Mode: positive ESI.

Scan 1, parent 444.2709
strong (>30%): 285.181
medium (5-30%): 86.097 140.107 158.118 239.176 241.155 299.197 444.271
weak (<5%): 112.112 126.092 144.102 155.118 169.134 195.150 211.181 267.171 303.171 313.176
C21H38N3O7+; most likely C21H37N3O7 as [M+H]+. No structure assigned. Class: Carboxylic acids and derivatives. Estimated probability 0.87. Retention 5.6 min.
Peak assignments: 86.097 C5H12N+ | 126.092 C7H12NO+ | 140.107 C8H14NO+ | 144.102 C7H14NO2+ | 155.118 C8H15N2O+ | 158.118 C8H16NO2+ | 169.134 C9H17N2O+ | 195.150 C11H19N2O+ | 239.176 C13H23N2O2+ | 241.155 C12H21N2O3+ | 285.181 C14H25N2O4+ | 299.197 C15H27N2O4+ | 444.271 C21H38N3O7+ (precursor)

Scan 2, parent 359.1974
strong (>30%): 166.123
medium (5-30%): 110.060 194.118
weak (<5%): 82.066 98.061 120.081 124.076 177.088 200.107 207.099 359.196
Tentative formulas, best first: C20H27N2O4+, score 0.89. Top candidate: [M+H]+ of C20H26N2O4. Assuming C20H27N2O4+: main product ions: 194.118 C11H16NO2+, 166.123 C10H16NO+, 110.060 C6H8NO+. Retention 5.6 min.

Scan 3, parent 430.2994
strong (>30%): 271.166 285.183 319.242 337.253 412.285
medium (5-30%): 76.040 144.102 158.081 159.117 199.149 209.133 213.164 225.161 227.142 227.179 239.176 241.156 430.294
Small ions: 159.117 C12H15+, 158.081 C7H12NO3+, 144.102 C7H14NO2+, 76.040 C2H6NO2+. Retention 5.5 min.

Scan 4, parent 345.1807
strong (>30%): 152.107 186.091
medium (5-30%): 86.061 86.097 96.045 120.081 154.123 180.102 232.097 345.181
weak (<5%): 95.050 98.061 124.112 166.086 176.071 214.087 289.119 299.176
C19H25N2O4+; most likely C19H24N2O4 as [M+H]+. No structure assigned. Class: Carboxylic acids and derivatives. Estimated probability 0.84. Retention 5.5 min.
Peak assignments: 86.061 C4H8NO+ | 86.097 C5H12N+ | 96.045 C5H6NO+ | 120.081 C8H10N+ | 152.107 C9H14NO+ | 154.123 C9H16NO+ | 166.086 C9H12NO2+ | 180.102 C10H14NO2+ | 186.091 C12H12NO+ | 232.097 C13H14NO3+ | 345.181 C19H25N2O4+ (precursor)

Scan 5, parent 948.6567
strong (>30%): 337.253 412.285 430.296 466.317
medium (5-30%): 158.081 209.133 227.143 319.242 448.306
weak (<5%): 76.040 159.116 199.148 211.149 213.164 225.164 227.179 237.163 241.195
Tentatively glycocholic acid, CC(CCC(=O)NCC(=O)O)C1CCC2C3C(O)CC4CC(O)CCC4(C)C3CC(O)C12C (C26H43NO6, [2M+NH4]+). Another ion of the same compound would help confirm this. Estimated probability 0.64. Retention 5.4 min.
Peak assignments: 76.040 C2H6NO2+ | 158.081 C7H12NO3+ | 209.133 C16H17+ | 213.164 C16H21+ | 227.143 C16H19O+ | 319.242 C24H31+ | 337.253 C24H33O+ | 412.285 C26H38NO3+ | 430.296 C26H40NO4+ | 448.306 C26H42NO5+ | 466.317 C26H44NO6+

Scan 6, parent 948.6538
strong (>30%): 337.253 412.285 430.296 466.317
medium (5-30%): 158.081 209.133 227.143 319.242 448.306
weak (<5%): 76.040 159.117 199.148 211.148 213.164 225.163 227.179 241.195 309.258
Tentatively glycocholic acid, CC(CCC(=O)NCC(=O)O)C1CCC2C3C(O)CC4CC(O)CCC4(C)C3CC(O)C12C (C26H43NO6, [2M+NH4]+). Another ion of the same compound would help confirm this. Estimated probability 0.68. Retention 5.4 min.
Peak assignments: 76.040 C2H6NO2+ | 158.081 C7H12NO3+ | 209.133 C16H17+ | 227.143 C16H19O+ | 319.242 C24H31+ | 337.253 C24H33O+ | 412.285 C26H38NO3+ | 430.296 C26H40NO4+ | 448.306 C26H42NO5+ | 466.317 C26H44NO6+

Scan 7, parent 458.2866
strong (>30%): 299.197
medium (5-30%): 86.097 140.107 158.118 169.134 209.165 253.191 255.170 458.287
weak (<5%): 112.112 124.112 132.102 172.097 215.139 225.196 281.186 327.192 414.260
C22H40N3O7+; most likely C22H39N3O7 as [M+H]+. No structure assigned. Class: Carboxylic acids and derivatives. Estimated probability 0.80. Retention 5.5 min.
Peak assignments: 86.097 C5H12N+ | 132.102 C6H14NO2+ | 140.107 C8H14NO+ | 158.118 C8H16NO2+ | 169.134 C9H17N2O+ | 209.165 C12H21N2O+ | 215.139 C10H19N2O3+ | 253.191 C14H25N2O2+ | 255.170 C13H23N2O3+ | 281.186 C15H25N2O3+ | 299.197 C15H27N2O4+ | 458.287 C22H40N3O7+ (precursor)

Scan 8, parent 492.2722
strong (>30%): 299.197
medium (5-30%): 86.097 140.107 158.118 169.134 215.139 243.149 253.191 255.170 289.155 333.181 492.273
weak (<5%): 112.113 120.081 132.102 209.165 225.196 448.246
C25H38N3O7+; most likely C25H37N3O7 as [M+H]+. No structure assigned. Estimated probability 0.81. Retention 5.6 min.
Peak assignments: 86.097 C5H12N+ | 112.113 C7H14N+ | 120.081 C8H10N+ | 140.107 C8H14NO+ | 158.118 C8H16NO2+ | 169.134 C9H17N2O+ | 209.165 C12H21N2O+ | 215.139 C10H19N2O3+ | 243.149 C15H19N2O+ | 253.191 C14H25N2O2+ | 255.170 C13H23N2O3+ | 289.155 C16H21N2O3+ | 299.197 C15H27N2O4+ | 333.181 C18H25N2O4+ | 448.246 C23H34N3O6+ (loss of C2H4O) | 492.273 C25H38N3O7+ (precursor)

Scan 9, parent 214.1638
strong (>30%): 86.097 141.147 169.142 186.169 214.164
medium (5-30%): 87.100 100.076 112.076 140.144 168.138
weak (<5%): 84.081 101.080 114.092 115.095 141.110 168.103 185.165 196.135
Losses from the precursor: CO to 186.169, CH3NO to 169.142. Small ions: 140.144 C9H18N+, 86.097 C5H12N+, 84.081 C5H10N+. Retention 5.7 min.

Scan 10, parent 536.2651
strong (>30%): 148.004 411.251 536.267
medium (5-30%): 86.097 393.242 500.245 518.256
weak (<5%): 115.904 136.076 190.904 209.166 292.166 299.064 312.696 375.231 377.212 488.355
[M+Na]+ of C26H43NO7S; probably CC(CCC(=O)NCCS(=O)(=O)O)C1CCC2C3C(O)CC4CC(=O)CCC4(C)C3CC(O)C12C or a near isomer. Estimated probability 0.80. Retention 5.6 min.
Peak assignments: 86.097 C5H12N+ | 411.251 C24H36NaO4+ | 518.256 C26H41NNaO6S+ (loss of H2O) | 536.267 C26H43NNaO7S+ (precursor)
Ranked candidates for C26H43NO7S [M+Na]+: 0.29 CC(CCC(=O)NCCS(=O)(=O)O)C1CCC2C3C(O)CC4CC(=O)CCC4(C)C3CC(O)C12C | 0.71 other

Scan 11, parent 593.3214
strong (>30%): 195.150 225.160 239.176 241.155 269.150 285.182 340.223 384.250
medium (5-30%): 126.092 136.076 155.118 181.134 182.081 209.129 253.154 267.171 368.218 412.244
Small ions: 126.092 C7H12NO+. Retention 5.4 min.

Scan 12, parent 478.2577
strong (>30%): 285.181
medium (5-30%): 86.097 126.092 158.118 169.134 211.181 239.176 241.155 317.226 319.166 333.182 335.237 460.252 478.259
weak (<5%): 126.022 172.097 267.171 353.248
C24H36N3O7+; most likely C24H35N3O7 as [M+H]+. No structure assigned. This scan alone may not settle the call. Estimated probability 0.83. Retention 5.5 min.
Peak assignments: 86.097 C5H12N+ | 126.092 C7H12NO+ | 158.118 C8H16NO2+ | 169.134 C9H17N2O+ | 172.097 C8H14NO3+ | 211.181 C12H23N2O+ | 239.176 C13H23N2O2+ | 241.155 C12H21N2O3+ | 267.171 C14H23N2O3+ | 285.181 C14H25N2O4+ | 319.166 C17H23N2O4+ | 333.182 C18H25N2O4+ | 335.237 C22H29N3+• | 478.259 C24H36N3O7+ (precursor)

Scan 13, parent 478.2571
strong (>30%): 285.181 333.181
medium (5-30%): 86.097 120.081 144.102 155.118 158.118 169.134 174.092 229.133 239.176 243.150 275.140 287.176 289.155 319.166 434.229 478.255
C24H36N3O7+; most likely C24H35N3O7 as [M+H]+. No structure assigned. Class: Carboxylic acids and derivatives. This scan alone may not settle the call. Estimated probability 0.83. Retention 5.7 min.
Peak assignments: 86.097 C5H12N+ | 120.081 C8H10N+ | 144.102 C7H14NO2+ | 155.118 C8H15N2O+ | 158.118 C8H16NO2+ | 169.134 C9H17N2O+ | 174.092 C11H12NO+ | 229.133 C14H17N2O+ | 239.176 C13H23N2O2+ | 243.150 C15H19N2O+ | 275.140 C15H19N2O3+ | 285.181 C14H25N2O4+ | 287.176 C17H23N2O2+ | 289.155 C16H21N2O3+ | 319.166 C17H23N2O4+ | 333.181 C18H25N2O4+ | 434.229 C22H32N3O6+ (loss of C2H4O) | 478.255 C24H36N3O7+ (precursor)

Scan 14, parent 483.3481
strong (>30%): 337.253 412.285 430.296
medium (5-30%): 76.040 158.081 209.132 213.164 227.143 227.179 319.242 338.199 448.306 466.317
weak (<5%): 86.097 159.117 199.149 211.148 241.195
Small ions: 158.081 C7H12NO3+, 76.040 C2H6NO2+. Retention 5.5 min.

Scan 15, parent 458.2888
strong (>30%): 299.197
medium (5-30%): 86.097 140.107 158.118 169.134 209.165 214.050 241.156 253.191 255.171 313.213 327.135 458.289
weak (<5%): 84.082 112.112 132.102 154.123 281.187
Ion formula probably C22H40N3O7+. This scan alone may not settle the call. Estimated probability 0.59. Retention 5.6 min.
Peak assignments: 84.082 C5H10N+ | 86.097 C5H12N+ | 112.112 C7H14N+ | 132.102 C6H14NO2+ | 140.107 C8H14NO+ | 154.123 C9H16NO+ | 158.118 C8H16NO2+ | 169.134 C9H17N2O+ | 209.165 C12H21N2O+ | 214.050 C12H8NO3+ | 241.156 C12H21N2O3+ | 253.191 C14H25N2O2+ | 255.171 C13H23N2O3+ | 281.187 C15H25N2O3+ | 299.197 C15H27N2O4+ | 313.213 C16H29N2O4+ | 458.289 C22H40N3O7+ (precursor)

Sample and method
Source: Alteromonas
Acquired on: Q Exactive
Preparation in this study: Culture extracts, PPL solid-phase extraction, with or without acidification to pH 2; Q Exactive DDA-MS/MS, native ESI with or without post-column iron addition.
Medium: iron-supplemented medium
Genotype: wild type
Extract: PPL SPE, not acidified
Project: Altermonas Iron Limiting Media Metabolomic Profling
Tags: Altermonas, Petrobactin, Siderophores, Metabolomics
